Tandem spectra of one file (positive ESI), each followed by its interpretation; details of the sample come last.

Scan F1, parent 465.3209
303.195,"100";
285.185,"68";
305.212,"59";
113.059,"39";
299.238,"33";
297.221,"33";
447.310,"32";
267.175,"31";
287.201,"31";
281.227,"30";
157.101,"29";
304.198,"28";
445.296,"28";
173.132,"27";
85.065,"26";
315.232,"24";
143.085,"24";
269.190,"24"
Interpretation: Tentative composition C27H45O6+. A better scan would help confirm this. Retention 205 s.
Annotated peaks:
85.065 C5H9O+
113.059 C6H9O2+
143.085 C11H11+
157.101 C12H13+
287.201 C19H27O2+
299.238 C21H31O+
303.195 C19H27O3+
305.212 C19H29O3+
315.232 C21H31O2+
447.310 C27H43O5+ (loss of H2O)
Candidates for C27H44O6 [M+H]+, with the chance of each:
atroviolacegenin, CC1C2C(CC3C4CC(O)C5CC(O)C(O)CC5(C)C4CCC32C)OC12CCC(CO)CO2 (0.14)
Alliogenin, CC1CCC2(OC1)OC1CC3C4CC(O)C5(O)CC(O)C(O)CC5(C)C4CCC3(C)C1C2C (0.14)
something else (0.72)

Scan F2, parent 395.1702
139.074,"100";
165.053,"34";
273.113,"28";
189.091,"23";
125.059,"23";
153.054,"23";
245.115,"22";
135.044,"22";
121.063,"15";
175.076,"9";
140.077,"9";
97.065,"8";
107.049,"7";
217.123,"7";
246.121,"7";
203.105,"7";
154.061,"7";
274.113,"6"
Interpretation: Tentative composition C20H27O8+. Retention 207 s.
Annotated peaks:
97.065 C6H9O+
107.049 C7H7O+
121.063 C8H9O+
125.059 C7H9O2+
135.044 C8H7O2+
139.074 C8H11O2+
153.054 C8H9O3+
165.053 C9H9O3+
175.076 C11H11O2+
189.091 C12H13O2+
203.105 C13H15O2+
217.123 C14H17O2+
245.115 C15H17O3+
273.113 C16H17O4+

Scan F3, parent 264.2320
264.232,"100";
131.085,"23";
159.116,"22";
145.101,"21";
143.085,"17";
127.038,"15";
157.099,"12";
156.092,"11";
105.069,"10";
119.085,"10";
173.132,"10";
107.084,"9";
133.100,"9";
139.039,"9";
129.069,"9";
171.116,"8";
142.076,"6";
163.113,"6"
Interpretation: Tentative composition C17H30NO+. Retention 211 s.

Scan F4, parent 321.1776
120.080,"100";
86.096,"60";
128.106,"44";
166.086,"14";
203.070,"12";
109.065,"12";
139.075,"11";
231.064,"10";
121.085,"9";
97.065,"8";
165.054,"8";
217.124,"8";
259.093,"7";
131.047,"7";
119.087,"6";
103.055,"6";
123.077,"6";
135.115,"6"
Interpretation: Small ions: 120.080 C8H10N+, 119.087 C9H11+, 103.055 C8H7+, 86.096 C5H12N+. Often a marker: 120.080 (phenylalanine immonium), 86.096 (leucine or isoleucine immonium); isomers are possible. Retention 212 s.

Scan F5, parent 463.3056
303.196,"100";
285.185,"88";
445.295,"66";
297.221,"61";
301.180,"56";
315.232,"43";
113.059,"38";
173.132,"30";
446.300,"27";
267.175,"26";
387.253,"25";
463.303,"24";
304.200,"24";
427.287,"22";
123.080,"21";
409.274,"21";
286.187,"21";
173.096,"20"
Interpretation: Ion C27H43O6+, likely [M+H]+ of C27H42O6; structure open. Retention 220 s.
Annotated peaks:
113.059 C6H9O2+
173.096 C12H13O+
285.185 C19H25O2+
297.221 C21H29O+
301.180 C19H25O3+
303.196 C19H27O3+
315.232 C21H31O2+
387.253 C24H35O4+ (loss of C3H8O2)
409.274 C27H37O3+ (loss of 3 H2O)
427.287 C27H39O4+ (loss of 2 H2O)
445.295 C27H41O5+ (loss of H2O)
463.303 C27H43O6+ precursor

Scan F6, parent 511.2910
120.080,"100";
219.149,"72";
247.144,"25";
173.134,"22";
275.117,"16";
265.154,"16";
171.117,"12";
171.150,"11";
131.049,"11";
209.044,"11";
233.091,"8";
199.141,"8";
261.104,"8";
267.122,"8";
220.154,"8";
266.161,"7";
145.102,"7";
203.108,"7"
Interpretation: Tentative composition C28H39N4O5+. Retention 223 s.
Annotated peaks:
120.080 C8H10N+
131.049 C9H7O+
171.117 C13H15+
203.108 C13H15O2+
219.149 C13H19N2O+
233.091 C12H13N2O3+
247.144 C14H19N2O2+
265.154 C14H21N2O3+
275.117 C18H15N2O+
Candidates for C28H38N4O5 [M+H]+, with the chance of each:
Bilaid A, CC(C)C(NC(=O)C(N)Cc1ccccc1)C(=O)NC(C(=O)NC(Cc1ccccc1)C(=O)O)C(C)C (0.21)
something else (0.79)

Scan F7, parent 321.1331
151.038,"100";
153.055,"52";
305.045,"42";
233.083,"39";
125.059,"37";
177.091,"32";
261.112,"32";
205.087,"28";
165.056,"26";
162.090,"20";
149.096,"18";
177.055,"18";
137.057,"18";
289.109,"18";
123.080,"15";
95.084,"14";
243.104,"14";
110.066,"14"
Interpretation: Ion C17H21O6+, likely [M+H]+ of C17H20O6; structure open. Retention 229 s.
Annotated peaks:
95.084 C7H11+
125.059 C7H9O2+
149.096 C10H13O+
151.038 C8H7O3+
153.055 C8H9O3+
177.055 C10H9O3+
177.091 C11H13O2+
205.087 C12H13O3+
261.112 C15H17O4+ (loss of C2H4O2)
Candidates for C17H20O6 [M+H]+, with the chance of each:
Aculeatusquinone B, COC1(C)C(=O)C(O)=C(C)C(=O)C1Oc1cc(C)cc(O)c1C (0.21)
COC1(C)C(=O)C(Oc2cc(C)cc(O)c2C)=C(C)C(=O)C1O (0.08)
something else (0.71)

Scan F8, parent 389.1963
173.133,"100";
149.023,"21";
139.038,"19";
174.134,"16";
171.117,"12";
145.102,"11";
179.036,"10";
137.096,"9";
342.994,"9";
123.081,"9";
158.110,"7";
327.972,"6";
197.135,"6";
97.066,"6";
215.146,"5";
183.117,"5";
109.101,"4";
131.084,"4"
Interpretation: Tentative composition C22H29O6+. Retention 234 s.
Annotated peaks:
97.066 C6H9O+
109.101 C8H13+
131.084 C10H11+
137.096 C9H13O+
139.038 C7H7O3+
145.102 C11H13+
149.023 C8H5O3+
171.117 C13H15+
183.117 C14H15+

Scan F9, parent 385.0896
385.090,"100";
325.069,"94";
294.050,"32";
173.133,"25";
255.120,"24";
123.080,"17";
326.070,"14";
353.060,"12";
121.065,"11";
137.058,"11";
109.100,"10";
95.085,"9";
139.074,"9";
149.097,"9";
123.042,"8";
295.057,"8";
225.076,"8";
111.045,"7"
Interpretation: [M+Na]+ of C18H18O8; best candidate, uncertain: methyl asterrate, COC(=O)c1cc(O)cc(OC)c1Oc1cc(C)cc(O)c1C(=O)OC. Class: Benzene and substituted derivatives. Retention 242 s.
Annotated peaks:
95.085 C7H11+
109.100 C8H13+
111.045 C6H7O2+
121.065 C8H9O+
137.058 C6H10NaO2+
225.076 C11H13O5+
353.060 C17H14NaO7+ (loss of CH4O)
385.090 C18H18NaO8+ precursor
Candidates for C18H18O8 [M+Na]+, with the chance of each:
methyl asterrate, COC(=O)c1cc(O)cc(OC)c1Oc1cc(C)cc(O)c1C(=O)OC (0.52)
Pestalotether E, COC(=O)c1cc(OC)cc(Oc2cc(C)cc(O)c2C(=O)OC)c1O (0.03)
something else (0.45)

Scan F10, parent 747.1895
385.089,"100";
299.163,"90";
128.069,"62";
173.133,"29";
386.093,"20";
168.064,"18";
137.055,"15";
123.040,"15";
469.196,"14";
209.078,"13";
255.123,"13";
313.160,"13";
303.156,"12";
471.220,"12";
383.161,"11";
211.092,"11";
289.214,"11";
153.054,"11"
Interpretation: Ion formula C36H36NaO16+; adduct and structure open. A better scan would help confirm this. Retention 243 s.
Annotated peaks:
153.054 C8H9O3+
209.078 C9H14NaO4+
211.092 C9H16NaO4+
255.123 C13H19O5+

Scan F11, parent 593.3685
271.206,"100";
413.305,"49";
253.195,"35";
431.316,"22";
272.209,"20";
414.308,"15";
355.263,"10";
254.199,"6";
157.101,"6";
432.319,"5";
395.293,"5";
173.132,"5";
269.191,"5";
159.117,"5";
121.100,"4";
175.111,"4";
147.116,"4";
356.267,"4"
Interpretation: [M+H]+ of C33H52O9; a weak lead is CC1C2C(CC3C4CC=C5CC(O)CCC5(C)C4CCC32C)OC12CCC(C)(COC1OC(CO)C(O)C(O)C1O)O2 or something close to it. Class: Steroids and steroid derivatives. Retention 249 s.
Annotated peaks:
121.100 C9H13+
157.101 C12H13+
159.117 C12H15+
175.111 C12H15O+
253.195 C19H25+
269.191 C19H25O+
271.206 C19H27O+
355.263 C24H35O2+
395.293 C27H39O2+
413.305 C27H41O3+
431.316 C27H43O4+

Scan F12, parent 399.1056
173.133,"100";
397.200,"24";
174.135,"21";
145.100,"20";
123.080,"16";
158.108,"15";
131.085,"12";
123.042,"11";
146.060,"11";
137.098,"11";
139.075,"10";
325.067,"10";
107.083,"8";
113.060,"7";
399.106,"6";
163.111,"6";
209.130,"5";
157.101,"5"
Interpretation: Tentative composition C19H20NaO8+. A better scan would help confirm this. Retention 256 s.
Annotated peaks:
113.060 C6H9O2+
131.085 C10H11+
139.075 C8H11O2+
145.100 C11H13+
157.101 C12H13+
163.111 C11H15O+
325.067 C16H14NaO6+ (loss of C3H6O2)
399.106 C19H20NaO8+ precursor

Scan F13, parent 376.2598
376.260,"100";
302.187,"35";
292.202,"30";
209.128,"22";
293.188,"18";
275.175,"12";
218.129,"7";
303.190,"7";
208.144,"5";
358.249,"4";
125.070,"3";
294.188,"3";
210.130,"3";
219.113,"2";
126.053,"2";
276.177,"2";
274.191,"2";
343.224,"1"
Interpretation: [M+H]+ of C21H33N3O3, probably CC(C)(C)C(=O)Nc1cc(NC(=O)C(C)(C)C)cc(NC(=O)C(C)(C)C)c1. Class: Benzene and substituted derivatives. Retention 266 s.
Annotated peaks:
125.070 C6H9N2O+
126.053 C6H8NO2+
208.144 C11H18N3O+
209.128 C11H17N2O2+
218.129 C12H16N3O+
219.113 C12H15N2O2+
274.191 C16H24N3O+
275.175 C16H23N2O2+ from *c1cc(NC(=O)C(C)(C)C)cc(NC(=O)C(C)(C)C)c1
292.202 C16H26N3O2+ from *Nc1cc(NC(=O)C(C)(C)C)cc(NC(=O)C(C)(C)C)c1
302.187 C17H24N3O2+ (loss of C4H10O)
358.249 C21H32N3O2+ (loss of H2O)
376.260 C21H34N3O3+ precursor
Candidates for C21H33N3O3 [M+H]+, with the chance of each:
CC(C)(C)C(=O)Nc1cc(NC(=O)C(C)(C)C)cc(NC(=O)C(C)(C)C)c1 (0.70)
something else (0.30)

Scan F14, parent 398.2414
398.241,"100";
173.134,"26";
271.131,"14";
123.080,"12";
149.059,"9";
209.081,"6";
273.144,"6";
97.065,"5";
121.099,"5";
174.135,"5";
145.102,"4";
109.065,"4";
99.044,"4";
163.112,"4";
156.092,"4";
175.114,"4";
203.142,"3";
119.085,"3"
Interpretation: Tentative composition C21H33N3NaO3+. Another ion of the same compound would help confirm this. Retention 267 s.
Annotated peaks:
97.065 C6H9O+
99.044 C5H7O2+
109.065 C7H9O+
119.085 C9H11+
145.102 C11H13+
149.059 C9H9O2+
163.112 C11H15O+
203.142 C14H19O+
398.241 C21H33N3NaO3+ precursor

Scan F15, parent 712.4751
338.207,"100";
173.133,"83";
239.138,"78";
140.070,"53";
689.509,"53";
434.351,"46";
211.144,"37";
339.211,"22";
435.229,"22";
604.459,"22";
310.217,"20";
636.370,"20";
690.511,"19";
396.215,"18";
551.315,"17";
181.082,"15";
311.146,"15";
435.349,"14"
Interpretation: Not annotated. Retention 269 s.

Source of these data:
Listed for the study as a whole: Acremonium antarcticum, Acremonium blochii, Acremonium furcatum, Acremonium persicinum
MS platform: impact HD
Preparation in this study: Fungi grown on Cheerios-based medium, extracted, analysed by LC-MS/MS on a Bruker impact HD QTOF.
Medium: Cheerios-based medium
Method: LC-MS/MS, Bruker impact HD
Study: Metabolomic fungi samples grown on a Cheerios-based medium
